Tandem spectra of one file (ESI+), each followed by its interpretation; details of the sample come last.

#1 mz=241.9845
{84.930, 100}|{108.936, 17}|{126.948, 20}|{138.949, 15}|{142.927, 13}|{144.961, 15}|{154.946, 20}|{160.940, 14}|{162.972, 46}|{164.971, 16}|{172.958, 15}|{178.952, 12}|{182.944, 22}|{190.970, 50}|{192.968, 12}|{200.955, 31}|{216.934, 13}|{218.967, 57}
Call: Likely inorganic or metal-containing ion. Elutes at 14 s.

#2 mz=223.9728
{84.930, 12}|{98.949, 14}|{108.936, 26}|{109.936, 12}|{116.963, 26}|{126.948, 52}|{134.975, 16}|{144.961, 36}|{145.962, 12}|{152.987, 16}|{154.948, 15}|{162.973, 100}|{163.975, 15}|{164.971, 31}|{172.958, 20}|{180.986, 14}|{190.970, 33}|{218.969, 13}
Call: Likely inorganic or metal-containing ion. Elutes at 15 s.

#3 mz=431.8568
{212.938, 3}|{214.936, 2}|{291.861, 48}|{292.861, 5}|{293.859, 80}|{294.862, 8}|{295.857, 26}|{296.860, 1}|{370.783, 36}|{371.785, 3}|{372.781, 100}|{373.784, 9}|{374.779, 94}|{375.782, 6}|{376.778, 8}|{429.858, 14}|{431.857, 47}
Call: Likely inorganic or metal-containing ion. Elutes at 20 s.

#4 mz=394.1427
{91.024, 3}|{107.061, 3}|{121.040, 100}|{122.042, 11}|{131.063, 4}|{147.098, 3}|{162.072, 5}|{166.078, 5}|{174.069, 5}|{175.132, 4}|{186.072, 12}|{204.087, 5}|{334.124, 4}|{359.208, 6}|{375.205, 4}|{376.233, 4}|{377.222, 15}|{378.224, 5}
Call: Candidate ion formulas, none certain: C19H19F3N3O3+, score 0.12. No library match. Elutes at 21 s.

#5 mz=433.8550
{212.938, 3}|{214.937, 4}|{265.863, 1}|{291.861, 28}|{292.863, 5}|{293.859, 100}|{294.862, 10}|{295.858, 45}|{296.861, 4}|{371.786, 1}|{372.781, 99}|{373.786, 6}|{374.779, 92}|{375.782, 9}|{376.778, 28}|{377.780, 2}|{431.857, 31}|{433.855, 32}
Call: Likely inorganic or metal-containing ion. Elutes at 22 s.

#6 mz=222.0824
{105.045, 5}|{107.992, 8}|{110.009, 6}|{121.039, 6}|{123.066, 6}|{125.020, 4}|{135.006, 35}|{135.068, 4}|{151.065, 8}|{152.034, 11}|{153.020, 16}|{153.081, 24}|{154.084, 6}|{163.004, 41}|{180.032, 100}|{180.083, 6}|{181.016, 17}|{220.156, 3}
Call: Likely metal adduct ion. Elutes at 23 s.

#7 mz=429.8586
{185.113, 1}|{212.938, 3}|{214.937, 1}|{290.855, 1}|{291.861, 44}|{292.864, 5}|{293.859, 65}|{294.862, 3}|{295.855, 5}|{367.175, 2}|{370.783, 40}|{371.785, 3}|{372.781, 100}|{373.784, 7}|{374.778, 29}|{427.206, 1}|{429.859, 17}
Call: Likely inorganic or metal-containing ion. Elutes at 23 s.

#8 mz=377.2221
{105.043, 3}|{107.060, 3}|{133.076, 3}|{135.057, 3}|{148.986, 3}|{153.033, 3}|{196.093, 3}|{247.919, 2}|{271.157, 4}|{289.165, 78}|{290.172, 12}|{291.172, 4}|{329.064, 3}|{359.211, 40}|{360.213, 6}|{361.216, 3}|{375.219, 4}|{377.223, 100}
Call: Losses from the precursor: H2O to 359.211. Candidate ion formulas, none certain: C17H34N2O5P+, score 0.59. If right, neutral C17H33N2O5P, [M+H]+. If C17H34N2O5P+: main product ions: 359.211 C17H32N2O4P+, 289.165 C13H26N2O3P+. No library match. Elutes at 35 s.

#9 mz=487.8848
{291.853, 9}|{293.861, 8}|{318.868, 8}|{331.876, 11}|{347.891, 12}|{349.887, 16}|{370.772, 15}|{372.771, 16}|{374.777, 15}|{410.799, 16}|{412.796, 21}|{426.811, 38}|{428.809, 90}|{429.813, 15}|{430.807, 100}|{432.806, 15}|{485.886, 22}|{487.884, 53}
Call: Likely inorganic or metal-containing ion. Elutes at 38 s.

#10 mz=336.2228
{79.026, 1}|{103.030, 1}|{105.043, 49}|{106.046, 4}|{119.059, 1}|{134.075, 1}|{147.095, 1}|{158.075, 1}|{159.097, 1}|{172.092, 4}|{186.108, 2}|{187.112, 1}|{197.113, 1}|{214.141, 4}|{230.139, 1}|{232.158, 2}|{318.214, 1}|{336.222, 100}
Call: Candidate ion formulas, none certain: C16H34NO4S+, score 0.08. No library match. Elutes at 48 s.

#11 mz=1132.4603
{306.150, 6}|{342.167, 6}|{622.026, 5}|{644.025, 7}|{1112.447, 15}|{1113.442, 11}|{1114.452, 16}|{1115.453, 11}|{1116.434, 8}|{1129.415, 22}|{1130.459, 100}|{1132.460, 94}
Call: Losses from the precursor: H2O to 1114.452, HF to 1112.447. No formula scored well. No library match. Elutes at 70 s.

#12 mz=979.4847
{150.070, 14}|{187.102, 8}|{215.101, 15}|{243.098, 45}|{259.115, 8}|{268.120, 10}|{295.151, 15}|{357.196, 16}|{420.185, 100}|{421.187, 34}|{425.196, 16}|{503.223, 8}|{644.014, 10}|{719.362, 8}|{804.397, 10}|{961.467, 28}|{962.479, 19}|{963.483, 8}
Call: Tentative composition C48H67N8O14+. Elutes at 84 s.
Assigned peaks: 961.467 = C48H65N8O13+

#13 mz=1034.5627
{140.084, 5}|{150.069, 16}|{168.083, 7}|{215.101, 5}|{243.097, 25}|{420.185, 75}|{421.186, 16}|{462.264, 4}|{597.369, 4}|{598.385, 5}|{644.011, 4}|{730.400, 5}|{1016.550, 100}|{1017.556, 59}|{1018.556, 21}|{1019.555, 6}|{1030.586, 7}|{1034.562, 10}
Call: Tentative composition C52H76N9O13+. Elutes at 103 s.
Assigned peaks: 1034.562 = C52H76N9O13+ precursor; 1016.550 = C52H74N9O12+

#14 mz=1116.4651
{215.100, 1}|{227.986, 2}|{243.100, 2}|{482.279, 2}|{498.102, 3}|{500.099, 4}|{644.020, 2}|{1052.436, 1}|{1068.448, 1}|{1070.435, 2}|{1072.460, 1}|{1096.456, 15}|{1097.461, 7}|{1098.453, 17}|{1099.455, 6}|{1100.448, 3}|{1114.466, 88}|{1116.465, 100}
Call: Losses from the precursor: H2O to 1098.453, HF to 1096.456. No formula scored well. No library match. Elutes at 142 s.

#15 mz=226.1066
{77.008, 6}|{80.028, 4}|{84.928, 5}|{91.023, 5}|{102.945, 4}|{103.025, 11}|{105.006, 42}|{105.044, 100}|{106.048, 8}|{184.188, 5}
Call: Candidate ion formulas, none certain: C11H16NO4+, score 0.28. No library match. Elutes at 179 s.

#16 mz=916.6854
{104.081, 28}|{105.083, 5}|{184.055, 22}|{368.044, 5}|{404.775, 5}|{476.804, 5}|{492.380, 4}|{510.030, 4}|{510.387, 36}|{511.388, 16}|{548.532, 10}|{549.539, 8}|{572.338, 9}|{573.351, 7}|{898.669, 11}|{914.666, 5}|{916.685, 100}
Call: Losses from the precursor: H2O to 898.669. By mass alone: 104.081 C3H10N3O+. No formula scored well. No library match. Elutes at 440 s.

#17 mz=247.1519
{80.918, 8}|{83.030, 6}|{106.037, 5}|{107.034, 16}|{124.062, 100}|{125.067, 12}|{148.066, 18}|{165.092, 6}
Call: No formula scored well. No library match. Elutes at 546 s.

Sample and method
Sample origin: Cyanobacteria
MS platform: maXis
Preparation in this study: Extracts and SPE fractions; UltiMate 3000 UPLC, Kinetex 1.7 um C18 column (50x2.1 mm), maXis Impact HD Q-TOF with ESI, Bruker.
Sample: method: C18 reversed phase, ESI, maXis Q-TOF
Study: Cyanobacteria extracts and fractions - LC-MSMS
Tags: Cyanobacteria
